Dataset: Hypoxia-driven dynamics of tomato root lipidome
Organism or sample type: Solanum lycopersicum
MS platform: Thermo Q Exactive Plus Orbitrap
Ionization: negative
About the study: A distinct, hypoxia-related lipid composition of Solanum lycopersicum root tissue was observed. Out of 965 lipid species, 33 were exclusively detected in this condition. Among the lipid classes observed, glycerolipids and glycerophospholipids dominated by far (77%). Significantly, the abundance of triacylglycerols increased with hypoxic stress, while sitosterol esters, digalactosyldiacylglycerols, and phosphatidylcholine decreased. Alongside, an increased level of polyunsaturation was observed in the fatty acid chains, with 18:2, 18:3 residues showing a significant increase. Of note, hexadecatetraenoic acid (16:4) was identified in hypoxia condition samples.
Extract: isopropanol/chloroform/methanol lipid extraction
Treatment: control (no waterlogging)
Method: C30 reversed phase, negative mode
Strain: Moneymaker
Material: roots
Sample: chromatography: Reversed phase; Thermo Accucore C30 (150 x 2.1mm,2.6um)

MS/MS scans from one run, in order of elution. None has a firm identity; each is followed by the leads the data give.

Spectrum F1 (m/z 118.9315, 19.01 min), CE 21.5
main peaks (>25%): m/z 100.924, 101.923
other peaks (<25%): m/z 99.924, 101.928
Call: Likely inorganic or metal-containing ion. The spectrum may be mixed.

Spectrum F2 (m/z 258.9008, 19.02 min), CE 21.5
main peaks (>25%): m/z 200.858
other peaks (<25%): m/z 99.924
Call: Likely inorganic or metal-containing ion. A better scan would help confirm this.

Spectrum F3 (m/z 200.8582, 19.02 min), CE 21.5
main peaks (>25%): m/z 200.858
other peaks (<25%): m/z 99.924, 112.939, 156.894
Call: Likely inorganic or metal-containing ion.

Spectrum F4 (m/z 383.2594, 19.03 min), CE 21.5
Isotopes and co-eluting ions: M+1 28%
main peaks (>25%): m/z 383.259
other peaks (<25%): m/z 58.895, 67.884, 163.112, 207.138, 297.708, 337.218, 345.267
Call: Ion formula C25H35O3-; adduct and structure open.

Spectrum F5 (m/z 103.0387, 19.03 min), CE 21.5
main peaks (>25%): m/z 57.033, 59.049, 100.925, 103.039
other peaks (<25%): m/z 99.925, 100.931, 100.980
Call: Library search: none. No confident formula. Neutral losses: CH2O2 to 57.033. The spectrum may be mixed.

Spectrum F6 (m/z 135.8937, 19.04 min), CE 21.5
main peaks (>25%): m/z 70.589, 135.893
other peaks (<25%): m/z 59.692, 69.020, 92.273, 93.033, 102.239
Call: Likely inorganic or metal-containing ion. A better scan would help confirm this.

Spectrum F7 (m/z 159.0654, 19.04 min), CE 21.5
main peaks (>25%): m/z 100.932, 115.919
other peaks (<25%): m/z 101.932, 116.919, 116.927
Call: Likely inorganic or metal-containing ion. The spectrum may be mixed.

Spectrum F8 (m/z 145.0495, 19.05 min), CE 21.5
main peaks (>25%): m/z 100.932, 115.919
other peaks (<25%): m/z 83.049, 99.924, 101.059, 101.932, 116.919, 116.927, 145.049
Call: Likely inorganic or metal-containing ion. The spectrum may be mixed.

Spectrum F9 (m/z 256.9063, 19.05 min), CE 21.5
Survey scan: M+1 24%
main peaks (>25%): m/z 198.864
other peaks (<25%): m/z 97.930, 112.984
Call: Likely inorganic or metal-containing ion. A better scan would help confirm this.

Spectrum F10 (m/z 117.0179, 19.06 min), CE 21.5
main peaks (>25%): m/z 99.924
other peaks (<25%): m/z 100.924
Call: Likely inorganic or metal-containing ion. A better scan would help confirm this. The spectrum may be mixed.

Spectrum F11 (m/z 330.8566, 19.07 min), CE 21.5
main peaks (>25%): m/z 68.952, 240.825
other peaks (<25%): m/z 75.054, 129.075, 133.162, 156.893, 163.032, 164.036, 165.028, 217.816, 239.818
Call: Likely inorganic or metal-containing ion. A better scan would help confirm this.

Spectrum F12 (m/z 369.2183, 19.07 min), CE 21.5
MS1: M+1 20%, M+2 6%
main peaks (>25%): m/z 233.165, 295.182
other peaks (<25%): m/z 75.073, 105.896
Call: Ion formula probably C22H29N2O3-. A better scan would help confirm this.
Annotated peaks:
- 233.165: C14H21N2O-
- 295.182: C19H23N2O- (loss of C3H6O2)

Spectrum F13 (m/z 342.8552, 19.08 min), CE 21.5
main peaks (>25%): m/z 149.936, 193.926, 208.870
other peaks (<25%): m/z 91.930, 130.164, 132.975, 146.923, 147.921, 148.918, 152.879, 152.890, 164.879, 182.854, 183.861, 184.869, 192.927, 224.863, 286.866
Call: Likely inorganic or metal-containing ion.

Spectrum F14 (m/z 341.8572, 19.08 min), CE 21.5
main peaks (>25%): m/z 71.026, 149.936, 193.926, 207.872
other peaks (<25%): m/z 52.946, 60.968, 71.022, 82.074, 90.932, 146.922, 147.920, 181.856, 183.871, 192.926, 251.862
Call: Likely inorganic or metal-containing ion.

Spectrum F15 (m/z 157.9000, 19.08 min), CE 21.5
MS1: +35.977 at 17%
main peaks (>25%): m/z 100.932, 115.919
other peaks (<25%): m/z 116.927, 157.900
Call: Likely inorganic or metal-containing ion.

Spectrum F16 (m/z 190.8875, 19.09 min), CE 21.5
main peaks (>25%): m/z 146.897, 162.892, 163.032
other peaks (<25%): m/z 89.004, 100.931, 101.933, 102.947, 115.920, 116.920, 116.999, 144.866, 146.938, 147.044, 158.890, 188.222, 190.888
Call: Likely inorganic or metal-containing ion. The spectrum may be mixed.

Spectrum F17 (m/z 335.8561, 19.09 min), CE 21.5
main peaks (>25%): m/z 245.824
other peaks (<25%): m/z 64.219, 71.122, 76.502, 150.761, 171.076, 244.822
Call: Likely inorganic or metal-containing ion. A better scan would help confirm this.

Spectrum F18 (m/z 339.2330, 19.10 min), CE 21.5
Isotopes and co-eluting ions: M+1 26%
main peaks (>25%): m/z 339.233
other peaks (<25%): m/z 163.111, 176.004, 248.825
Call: Ion formula probably C23H31O2-.

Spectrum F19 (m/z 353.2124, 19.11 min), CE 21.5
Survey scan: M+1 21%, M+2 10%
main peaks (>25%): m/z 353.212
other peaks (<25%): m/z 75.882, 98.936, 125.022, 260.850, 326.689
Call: Ion formula probably C23H29O3-.

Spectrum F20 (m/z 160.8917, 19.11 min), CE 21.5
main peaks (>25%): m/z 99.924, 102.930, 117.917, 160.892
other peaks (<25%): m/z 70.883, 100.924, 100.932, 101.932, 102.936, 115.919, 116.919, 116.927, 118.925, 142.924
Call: Likely inorganic or metal-containing ion. The spectrum may be mixed.

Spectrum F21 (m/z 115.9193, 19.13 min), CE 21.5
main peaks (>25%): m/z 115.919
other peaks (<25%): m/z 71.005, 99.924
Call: Likely inorganic or metal-containing ion. A better scan would help confirm this.

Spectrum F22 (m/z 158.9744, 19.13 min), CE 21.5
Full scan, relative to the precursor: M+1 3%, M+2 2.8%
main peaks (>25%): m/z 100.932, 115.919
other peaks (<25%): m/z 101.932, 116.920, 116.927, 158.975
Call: Likely inorganic or metal-containing ion.

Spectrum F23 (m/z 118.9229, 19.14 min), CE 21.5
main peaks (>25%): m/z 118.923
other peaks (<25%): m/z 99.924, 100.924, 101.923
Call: Likely inorganic or metal-containing ion.

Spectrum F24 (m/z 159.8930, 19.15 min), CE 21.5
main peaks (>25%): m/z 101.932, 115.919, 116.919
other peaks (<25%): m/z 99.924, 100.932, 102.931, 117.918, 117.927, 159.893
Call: Likely inorganic or metal-containing ion. The spectrum may be mixed.

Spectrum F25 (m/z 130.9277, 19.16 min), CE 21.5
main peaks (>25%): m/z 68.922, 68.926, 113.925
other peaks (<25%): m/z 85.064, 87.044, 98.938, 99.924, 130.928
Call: Likely inorganic or metal-containing ion.
